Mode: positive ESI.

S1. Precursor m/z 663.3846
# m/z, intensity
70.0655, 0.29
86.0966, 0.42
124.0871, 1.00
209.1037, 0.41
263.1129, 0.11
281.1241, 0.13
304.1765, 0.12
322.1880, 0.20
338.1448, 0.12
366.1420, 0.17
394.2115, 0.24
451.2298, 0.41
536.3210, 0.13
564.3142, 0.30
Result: By mass alone: 124.0871 C6H10N3+, 86.0966 C5H12N+, 70.0655 C4H8N+. Formula: undetermined. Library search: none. Observed at 2.2 min.

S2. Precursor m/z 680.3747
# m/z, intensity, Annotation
70.0655, 0.29, C4H8N+
110.0712, 0.20, C5H8N3+
167.0934, 0.09, C7H11N4O+
195.0879, 0.24, C8H11N4O2+
222.0874, 0.05, C10H12N3O3+
229.1554, 0.18, C11H21N2O3+
238.1307, 0.09, C10H16N5O2+
239.1142, 1.00, C10H15N4O3+
291.1218, 0.04, 
335.1466, 0.08, 
353.1576, 0.57, 
379.1730, 0.12, 
424.2301, 0.10, 
452.2258, 0.45, C19H30N7O6+
Result: Likely formula C30H49N9O9 ([M+H]+, ion C30H50N9O9+). Observed at 2.2 min.

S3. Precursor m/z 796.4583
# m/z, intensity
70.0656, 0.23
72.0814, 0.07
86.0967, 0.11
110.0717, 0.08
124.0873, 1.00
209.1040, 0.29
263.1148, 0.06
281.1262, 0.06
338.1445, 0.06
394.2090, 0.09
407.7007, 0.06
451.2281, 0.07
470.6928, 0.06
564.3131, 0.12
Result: By mass alone: 124.0873 C6H10N3+, 110.0717 C5H8N3+, 86.0967 C5H12N+, 72.0814 C4H10N+, 70.0656 C4H8N+. Formula: undetermined. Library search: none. Observed at 2.5 min.

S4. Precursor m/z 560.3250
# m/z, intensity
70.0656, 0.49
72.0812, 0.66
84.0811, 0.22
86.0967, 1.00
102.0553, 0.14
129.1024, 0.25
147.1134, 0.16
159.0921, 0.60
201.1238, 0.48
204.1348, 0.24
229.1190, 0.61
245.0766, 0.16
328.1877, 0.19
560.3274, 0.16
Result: By mass alone: 159.0921 C10H11N2+, 147.1134 C6H15N2O2+, 102.0553 C4H8NO2+, 86.0967 C5H12N+, 84.0811 C5H10N+, 72.0812 C4H10N+, 70.0656 C4H8N+. Formula: undetermined. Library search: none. Observed at 2.5 min.

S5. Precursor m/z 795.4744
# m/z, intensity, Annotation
70.0656, 1.00, C4H8N+
86.0967, 0.82, C5H12N+
116.0709, 0.10, C5H10NO2+
141.1021, 0.08, C7H13N2O+
169.0978, 0.18, C8H13N2O2+
175.1196, 0.55, C6H15N4O2+
199.1082, 0.09, C9H15N2O3+
199.1812, 0.49, C11H23N2O+
227.1032, 0.24, C10H15N2O4+
227.1762, 0.34, C12H23N2O2+
384.1878, 0.11, 
438.2340, 0.10, 
481.2389, 0.20, 
795.4741, 0.61, C36H63N10O10+ precursor
Result: Tentative composition C36H63N10O10+. This ion alone may not settle the call. Observed at 2.2 min.

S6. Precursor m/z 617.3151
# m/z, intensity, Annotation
70.0656, 0.29, C4H8N+
72.0812, 0.87, C4H10N+
84.0447, 0.26, C4H6NO+
86.0967, 0.69, C5H12N+
101.0712, 0.17, C4H9N2O+
102.0552, 0.75, C4H8NO2+
120.0810, 0.16, C8H10N+
127.0504, 0.37, C5H7N2O2+
145.0611, 0.26, C5H9N2O3+
173.0561, 1.00, C6H9N2O4+
183.1134, 0.21, C9H15N2O2+
229.1185, 0.22, C10H17N2O4+
302.0984, 0.75, C11H16N3O7+
401.1679, 0.37, C16H25N4O8+
Result: Tentative composition C26H45N6O11+. This spectrum alone may not be enough to confirm it. Observed at 2.5 min.

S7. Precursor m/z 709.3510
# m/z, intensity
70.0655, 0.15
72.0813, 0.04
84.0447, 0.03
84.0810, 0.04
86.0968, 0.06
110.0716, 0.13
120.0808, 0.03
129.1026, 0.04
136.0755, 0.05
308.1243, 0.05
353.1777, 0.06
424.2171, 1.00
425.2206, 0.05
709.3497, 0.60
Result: By mass alone: 110.0716 C5H8N3+, 86.0968 C5H12N+, 70.0655 C4H8N+. Formula: undetermined. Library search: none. Observed at 2.3 min.

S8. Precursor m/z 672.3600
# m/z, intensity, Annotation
70.0656, 0.95, C4H8N+
72.0813, 0.45, C4H10N+
84.0812, 0.17, C5H10N+
86.0967, 1.00, C5H12N+
127.0871, 0.11, C6H11N2O+
129.1022, 0.14, 
155.0817, 0.14, C7H11N2O2+
185.1291, 0.14, C9H17N2O2+
185.1653, 0.33, C10H21N2O+
199.1082, 0.18, C9H15N2O3+
213.1599, 0.18, C11H21N2O2+
217.1189, 0.13, C9H17N2O4+
227.1030, 0.29, C10H15N2O4+
284.1245, 0.15, C12H18N3O5+
Result: Tentative composition C29H50N7O11+. This ion alone may not settle the call. Observed at 2.4 min.

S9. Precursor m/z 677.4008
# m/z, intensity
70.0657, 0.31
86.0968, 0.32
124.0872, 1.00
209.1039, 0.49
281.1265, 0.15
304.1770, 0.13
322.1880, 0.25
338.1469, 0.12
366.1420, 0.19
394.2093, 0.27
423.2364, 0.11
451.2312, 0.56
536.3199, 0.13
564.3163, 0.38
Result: By mass alone: 124.0872 C6H10N3+, 86.0968 C5H12N+, 70.0657 C4H8N+. Formula: undetermined. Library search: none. Observed at 2.5 min.

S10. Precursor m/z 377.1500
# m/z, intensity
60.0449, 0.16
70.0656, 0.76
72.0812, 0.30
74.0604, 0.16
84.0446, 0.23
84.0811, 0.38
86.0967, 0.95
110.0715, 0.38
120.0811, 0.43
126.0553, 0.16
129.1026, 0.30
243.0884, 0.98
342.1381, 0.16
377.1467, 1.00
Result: Tentative formulas, best first: C22H21N2O4+ (score 0.62, explains 87%). The first would be C22H20N2O4 as [M+H]+. Assuming C22H21N2O4+: main product ions: 126.0553 C6H8NO2+, 120.0811 C8H10N+, 86.0967 C5H12N+, 84.0811 C5H10N+, 84.0446 C4H6NO+, 74.0604 C3H8NO+, 72.0812 C4H10N+, 70.0656 C4H8N+, 60.0449 C2H6NO+. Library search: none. Observed at 2.4 min.

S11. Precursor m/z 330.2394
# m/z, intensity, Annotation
56.0501, 0.11, C3H6N+
70.0656, 0.43, C4H8N+
72.0812, 1.00, C4H10N+
84.0812, 0.16, C5H10N+
86.0967, 0.96, C5H12N+
104.0530, 0.11, 
110.0714, 0.08, C5H8N3+
120.0812, 0.11, C8H10N+
129.1026, 0.12, 
136.0761, 0.15, C8H10NO+
171.1496, 0.32, C9H19N2O+
185.1654, 0.52, C10H21N2O+
199.1445, 0.13, C10H19N2O2+
213.1606, 0.15, C11H21N2O2+
Result: Likely formula C16H31N3O4 ([M+H]+, ion C16H32N3O4+). Observed at 2.5 min.
Possible structures for C16H31N3O4 [M+H]+ (probability): Leu-Val-Val, CC(C)CC(N)C(=O)NC(C(=O)NC(C(=O)O)C(C)C)C(C)C, p=11% | Ile-Val-Val, CCC(C)C(N)C(=O)NC(C(=O)NC(C(=O)O)C(C)C)C(C)C, p=5% | Val-Ile-Val, CCC(C)C(NC(=O)C(N)C(C)C)C(=O)NC(C(=O)O)C(C)C, p=5% | Val-Leu-Val, CC(C)CC(NC(=O)C(N)C(C)C)C(=O)NC(C(=O)O)C(C)C, p=3% | none of these, p=76%

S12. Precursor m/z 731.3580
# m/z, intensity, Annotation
72.0812, 0.33, C4H10N+
86.0966, 0.46, C5H12N+
102.0551, 0.53, C4H8NO2+
115.0504, 0.66, C4H7N2O2+
130.0500, 0.27, C5H8NO3+
183.1131, 0.46, C9H15N2O2+
187.0716, 0.45, C7H11N2O4+
201.0872, 0.54, C8H13N2O4+
201.1237, 0.54, C9H17N2O3+
211.1084, 0.37, C10H15N2O3+
244.0932, 1.00, C9H14N3O5+
258.1086, 0.33, C10H16N3O5+
268.1291, 0.34, C12H18N3O4+
315.1305, 0.50, 
Result: Likely formula C30H50N8O13 ([M+H]+, ion C30H51N8O13+). Class: Polypeptides. Observed at 2.2 min.

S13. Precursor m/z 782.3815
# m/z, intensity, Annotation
70.0655, 0.21, C4H8N+
86.0967, 0.41, C5H12N+
101.0706, 0.08, C4H9N2O+
110.0715, 1.00, C5H8N3+
124.0872, 0.30, C6H10N3+
136.0760, 0.37, C8H10NO+
230.0773, 0.38, C8H12N3O5+
235.0824, 0.22, 
251.1502, 0.07, 
252.1099, 0.12, C10H14N5O3+
265.1189, 0.26, C13H17N2O4+
269.1617, 0.27, C12H21N4O3+
287.0983, 0.09, 
293.1147, 0.24, 
Result: Likely formula C32H51N11O12 ([M+H]+, ion C32H52N11O12+). A better scan would help confirm this. Observed at 2.3 min.

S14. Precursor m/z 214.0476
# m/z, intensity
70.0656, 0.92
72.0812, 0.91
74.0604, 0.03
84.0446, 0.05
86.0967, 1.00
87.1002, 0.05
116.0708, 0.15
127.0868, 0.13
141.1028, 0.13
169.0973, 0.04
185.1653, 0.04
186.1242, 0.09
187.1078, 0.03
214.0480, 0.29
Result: Tentative composition C10H9NNaO3+. This spectrum alone may not be enough to confirm it. Much of the strong signal is not assigned to this ion. Observed at 2.3 min.

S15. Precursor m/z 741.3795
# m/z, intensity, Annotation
70.0656, 1.00, C4H8N+
86.0968, 0.18, C5H12N+
169.0972, 0.15, C8H13N2O2+
183.1497, 0.67, C10H19N2O+
195.0768, 0.18, C9H11N2O3+
203.1031, 0.21, C8H15N2O4+
211.1447, 0.42, C11H19N2O2+
213.0878, 0.16, 
230.1143, 0.20, C9H16N3O4+
231.0982, 0.34, C9H15N2O5+
302.1358, 0.14, 
325.1876, 0.67, 
396.2255, 0.12, C18H30N5O5+
440.2513, 0.33, 
Result: Likely formula C32H52N8O12 ([M+H]+, ion C32H53N8O12+). Observed at 2.4 min.
Possible structures for C32H52N8O12 [M+H]+ (probability): CC(C)CC(NC(=O)C1CCCN1C(=O)C(C)NC(=O)C(CCC(=O)O)NC(=O)C(N)C(C)O)C(=O)NC(CC(N)=O)C(=O)N1CCCC1C(=O)O (in silico), p=12% | none of these, p=88%

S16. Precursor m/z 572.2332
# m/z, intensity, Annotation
70.0656, 1.00, C4H8N+
72.0813, 0.26, C4H10N+
84.0448, 0.15, C4H6NO+
84.0809, 0.21, C5H10N+
86.0965, 0.49, C5H12N+
101.0710, 0.20, C4H9N2O+
102.0550, 0.14, C4H8NO2+
110.0714, 0.19, C5H8N3+
129.1023, 0.26, 
187.1085, 0.13, C8H15N2O3+
215.1392, 0.13, C10H19N2O3+
386.1683, 0.12, 
457.2080, 0.31, 
572.2326, 0.44, C25H35N5NaO9+ precursor
Result: Tentative composition C25H35N5NaO9+. Observed at 2.2 min.

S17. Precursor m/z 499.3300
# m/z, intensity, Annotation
70.0656, 1.00, C4H8N+
72.0812, 0.48, C4H10N+
84.0447, 0.12, C4H6NO+
84.0810, 0.35, C5H10N+
86.0967, 0.61, C5H12N+
110.0715, 0.44, C5H8N3+
112.1123, 0.60, C7H14N+
116.0708, 0.16, C5H10NO2+
120.0811, 0.31, C8H10N+
129.1026, 0.26, 
129.1388, 0.38, C7H17N2+
136.0761, 0.17, C8H10NO+
206.1184, 0.43, C12H16NO2+
499.3282, 0.91, C28H43N4O4+ precursor
Result: Tentative composition C28H43N4O4+. Observed at 2.4 min.
Possible structures for C28H42N4O4 [M+H]+ (probability): O=C(CCc1ccccc1O)NCCCNCCCCNCCCNC(=O)CCc1ccccc1O, p=11% | NCCCN(CCCCN(CCCN)C(=O)CCc1ccc(O)cc1)C(=O)CCc1ccc(O)cc1 (in silico), p=5% | NCCCNCCCCN(CCCNC(=O)CCc1ccc(O)cc1)C(=O)CCc1ccc(O)cc1 (in silico), p=3% | none of these, p=81%

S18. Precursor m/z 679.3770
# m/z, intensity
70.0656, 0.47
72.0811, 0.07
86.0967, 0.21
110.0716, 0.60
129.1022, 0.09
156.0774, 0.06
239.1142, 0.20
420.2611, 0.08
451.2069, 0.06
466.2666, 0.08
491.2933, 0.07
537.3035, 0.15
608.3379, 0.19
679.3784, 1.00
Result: By mass alone: 110.0716 C5H8N3+, 86.0967 C5H12N+, 72.0811 C4H10N+, 70.0656 C4H8N+. Formula: undetermined. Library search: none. Observed at 2.3 min.

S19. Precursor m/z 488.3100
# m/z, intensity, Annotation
70.0656, 0.28, C4H8N+
72.0812, 0.45, C4H10N+
84.0447, 0.13, C4H6NO+
84.0811, 0.20, C5H10N+
86.0967, 1.00, C5H12N+
102.0552, 0.17, C4H8NO2+
129.0662, 0.12, C5H9N2O2+
129.1026, 0.25, 
130.0866, 0.15, C6H12NO2+
147.1131, 0.28, C6H15N2O2+
197.1292, 0.12, C10H17N2O2+
215.1398, 0.37, C10H19N2O3+
243.1345, 0.26, C11H19N2O4+
488.3105, 0.29, C22H42N5O7+ precursor
Result: Likely formula C22H41N5O7 ([M+H]+, ion C22H42N5O7+). Class: Polypeptides. Observed at 2.4 min.
Possible structures for C22H41N5O7 [M+H]+ (probability): CC(C)CC(NC(=O)C(N)CCC(=O)O)C(=O)NC(C(=O)NC(CCCCN)C(=O)O)C(C)C (in silico), p=5% | CCC(C)C(NC(=O)C(N)CCC(=O)O)C(=O)NC(C(=O)NC(CCCCN)C(=O)O)C(C)C (in silico), p=3% | CC(C)CC(N)C(=O)NC(CCC(=O)O)C(=O)NC(C(=O)NC(CCCCN)C(=O)O)C(C)C (in silico), p=3% | none of these, p=89%

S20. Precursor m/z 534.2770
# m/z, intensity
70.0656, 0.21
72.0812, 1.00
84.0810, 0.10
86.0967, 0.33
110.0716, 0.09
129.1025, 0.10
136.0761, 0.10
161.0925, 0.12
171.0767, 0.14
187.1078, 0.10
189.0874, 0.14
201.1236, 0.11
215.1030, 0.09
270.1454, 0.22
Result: By mass alone: 171.0767 C7H11N2O3+, 161.0925 C6H13N2O3+, 136.0761 C8H10NO+, 110.0716 C5H8N3+, 86.0967 C5H12N+, 84.0810 C5H10N+, 72.0812 C4H10N+, 70.0656 C4H8N+. Tentative formulas, best first: C22H40N5O10+ (score 0.16, explains 100%). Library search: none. Observed at 2.5 min.

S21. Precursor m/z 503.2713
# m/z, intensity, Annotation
70.0656, 0.20, C4H8N+
72.0812, 0.13, C4H10N+
84.0447, 0.12, C4H6NO+
84.0810, 0.08, C5H10N+
86.0967, 1.00, C5H12N+
102.0552, 0.16, C4H8NO2+
110.0714, 0.09, C5H8N3+
129.1025, 0.13, 
132.1022, 0.14, C6H14NO2+
136.0760, 0.07, C8H10NO+
197.1290, 0.24, C10H17N2O2+
215.1397, 0.34, C10H19N2O3+
243.1344, 0.60, C11H19N2O4+
261.1451, 0.08, C11H21N2O5+
Result: [M+H]+ of C22H38N4O9; a weak lead is CC(C)CC(N)C(=O)NC(CCC(=O)O)C(=O)NC(CCC(=O)O)C(=O)NC(CC(C)C)C(=O)O or something close to it. Class: Polypeptides. Observed at 2.5 min.
Possible structures for C22H38N4O9 [M+H]+ (probability): CC(C)CC(N)C(=O)NC(CCC(=O)O)C(=O)NC(CCC(=O)O)C(=O)NC(CC(C)C)C(=O)O, p=34% | none of these, p=66%

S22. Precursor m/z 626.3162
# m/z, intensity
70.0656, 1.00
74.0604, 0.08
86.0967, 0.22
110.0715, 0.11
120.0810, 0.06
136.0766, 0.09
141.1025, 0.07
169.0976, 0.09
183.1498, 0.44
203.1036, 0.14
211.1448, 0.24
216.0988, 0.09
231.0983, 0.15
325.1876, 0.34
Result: By mass alone: 169.0976 C8H13N2O2+, 141.1025 C7H13N2O+, 136.0766 C8H10NO+, 120.0810 C8H10N+, 110.0715 C5H8N3+, 86.0967 C5H12N+, 74.0604 C3H8NO+, 70.0656 C4H8N+. Formula: undetermined. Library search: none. Observed at 2.4 min.

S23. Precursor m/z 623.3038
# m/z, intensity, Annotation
70.0656, 1.00, C4H8N+
72.0812, 0.16, C4H10N+
74.0601, 0.12, C3H8NO+
84.0447, 0.20, C4H6NO+
86.0969, 0.39, C5H12N+
101.0715, 0.14, C4H9N2O+
110.0715, 0.19, C5H8N3+
120.0810, 0.94, C8H10N+
129.1026, 0.18, 
136.0760, 0.22, C8H10NO+
171.1134, 0.16, C8H15N2O2+
199.1082, 0.23, C9H15N2O3+
318.1663, 0.44, C13H24N3O6+
623.3058, 0.23, C28H43N6O10+ precursor
Result: Ion formula C28H43N6O10+; adduct and structure open. Class: Polypeptides. A better scan would help confirm this. Observed at 2.4 min.

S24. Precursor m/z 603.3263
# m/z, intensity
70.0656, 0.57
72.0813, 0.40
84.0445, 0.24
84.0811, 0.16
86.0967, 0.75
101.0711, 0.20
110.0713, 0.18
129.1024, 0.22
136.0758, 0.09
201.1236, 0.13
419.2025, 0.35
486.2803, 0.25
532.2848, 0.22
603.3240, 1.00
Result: By mass alone: 136.0758 C8H10NO+, 110.0713 C5H8N3+, 101.0711 C4H9N2O+, 86.0967 C5H12N+, 84.0811 C5H10N+, 84.0445 C4H6NO+, 72.0813 C4H10N+, 70.0656 C4H8N+. Formula: undetermined. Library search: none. Observed at 2.3 min.

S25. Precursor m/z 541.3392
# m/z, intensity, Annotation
70.0656, 0.09, C4H8N+
84.0811, 0.08, C5H10N+
86.0968, 0.08, C5H12N+
98.0967, 0.08, C6H12N+
112.1123, 0.33, C7H14N+
129.1389, 0.29, C7H17N2+
136.0760, 0.07, C8H10NO+
151.0758, 0.07, C9H11O2+
191.0708, 1.00, C11H11O3+
248.1286, 0.21, C14H18NO3+
319.2025, 0.08, C18H27N2O3+
362.2444, 0.07, C20H32N3O3+
377.2560, 0.14, C20H33N4O3+
541.3397, 0.82, C30H45N4O5+ precursor
Result: Likely formula C30H44N4O5 ([M+H]+, ion C30H45N4O5+). Observed at 2.5 min.

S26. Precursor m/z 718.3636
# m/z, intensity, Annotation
70.0656, 0.36, C4H8N+
72.0812, 0.07, C4H10N+
84.0447, 0.16, C4H6NO+
86.0967, 1.00, C5H12N+
102.0552, 0.18, C4H8NO2+
110.0715, 0.08, C5H8N3+
129.1026, 0.08, 
199.0716, 0.07, C8H11N2O4+
215.1394, 0.32, C10H19N2O3+
216.0989, 0.10, 
217.0838, 0.14, C9H9N6O+
225.1238, 0.07, C11H17N2O3+
243.1340, 0.42, C11H19N2O4+
372.1783, 0.24, 
Result: Tentative composition C30H52N7O13+. Observed at 2.3 min.

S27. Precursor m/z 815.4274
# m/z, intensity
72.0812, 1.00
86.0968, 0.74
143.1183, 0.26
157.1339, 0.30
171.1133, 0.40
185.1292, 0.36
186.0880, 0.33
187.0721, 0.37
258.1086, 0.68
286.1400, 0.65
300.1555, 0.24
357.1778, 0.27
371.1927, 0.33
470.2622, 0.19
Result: By mass alone: 171.1133 C8H15N2O2+, 157.1339 C8H17N2O+, 143.1183 C7H15N2O+, 86.0968 C5H12N+, 72.0812 C4H10N+. Formula: undetermined. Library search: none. Observed at 2.4 min.

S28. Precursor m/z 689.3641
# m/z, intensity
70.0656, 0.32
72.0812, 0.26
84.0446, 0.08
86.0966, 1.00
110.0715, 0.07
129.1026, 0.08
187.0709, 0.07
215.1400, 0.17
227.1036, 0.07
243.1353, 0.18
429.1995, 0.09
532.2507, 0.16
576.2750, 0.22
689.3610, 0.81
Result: By mass alone: 110.0715 C5H8N3+, 86.0966 C5H12N+, 84.0446 C4H6NO+, 72.0812 C4H10N+, 70.0656 C4H8N+. Tentative formulas, best first: C36H53N2O11+ (score 0.11, explains 91%). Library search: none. Observed at 2.3 min.

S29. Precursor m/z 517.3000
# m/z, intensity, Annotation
70.0655, 0.17, C4H8N+
72.0812, 0.20, C4H10N+
75.0556, 0.13, C2H7N2O+
86.0967, 0.37, C5H12N+
101.0712, 0.13, C4H9N2O+
110.0715, 1.00, C5H8N3+
120.0810, 0.16, C8H10N+
169.0611, 0.13, C7H9N2O3+
173.1288, 0.41, C8H17N2O2+
186.0876, 0.29, C7H12N3O3+
201.1238, 0.25, C9H17N2O3+
243.1342, 0.13, C11H19N2O4+
257.1396, 0.23, 
285.1341, 0.29, C14H21O6+
Result: Likely formula C22H40N6O8 ([M+H]+, ion C22H41N6O8+). Observed at 2.3 min.

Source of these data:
Sample origin: Mus musculus
Mass spectrometer: Q Exactive
Extract: methanol-water (1:1)
Method: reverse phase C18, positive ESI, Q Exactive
Material: caecum
Dataset: ABX 3D Mouse Plates 1-16
